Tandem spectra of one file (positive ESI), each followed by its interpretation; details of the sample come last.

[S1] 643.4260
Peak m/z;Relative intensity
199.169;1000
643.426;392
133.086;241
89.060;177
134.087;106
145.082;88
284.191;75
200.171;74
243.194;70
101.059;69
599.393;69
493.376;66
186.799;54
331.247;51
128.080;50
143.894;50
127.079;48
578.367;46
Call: Tentative composition C31H63O13+. Elutes at 334 s.
Peak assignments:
  643.426 precursor
  493.376 C26H53O8+
  331.247 C18H35O5+
  243.194 C14H27O3+
  199.169 C12H23O2+
  133.086 C6H13O3+
  101.059 C5H9O2+
  89.060 C4H9O2+

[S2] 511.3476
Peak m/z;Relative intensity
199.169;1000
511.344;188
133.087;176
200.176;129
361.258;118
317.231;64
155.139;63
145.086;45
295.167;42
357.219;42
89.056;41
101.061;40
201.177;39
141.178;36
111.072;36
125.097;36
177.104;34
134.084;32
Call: Ranked ion formulas (unconfirmed): C26H47N4O6+ (score 0.10, explains 67%). Elutes at 334 s.

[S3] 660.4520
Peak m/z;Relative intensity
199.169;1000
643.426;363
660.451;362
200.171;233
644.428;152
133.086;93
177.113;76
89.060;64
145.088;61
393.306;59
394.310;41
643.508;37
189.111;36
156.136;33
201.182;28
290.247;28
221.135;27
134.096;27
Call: Precursor loses NH3 to 643.426. By mass alone: 89.060 C4H9O2+. Elutes at 333 s.

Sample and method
Species named by the depositors: Homo sapiens
Acquired on: maXis
Study design: Personal beauty products brought in by volunteers were analysed by LC-MS/MS to catalogue ingredients that later appear on skin. The products were sampled before the study (T0) and when volunteers returned to their normal routine (weeks 7-9). Each run is one product from one volunteer.
Method: UPLC-Q-TOF maXis positive mode
Material: personal beauty product
Project: Personal Beauty products used during T0 and T7-T9
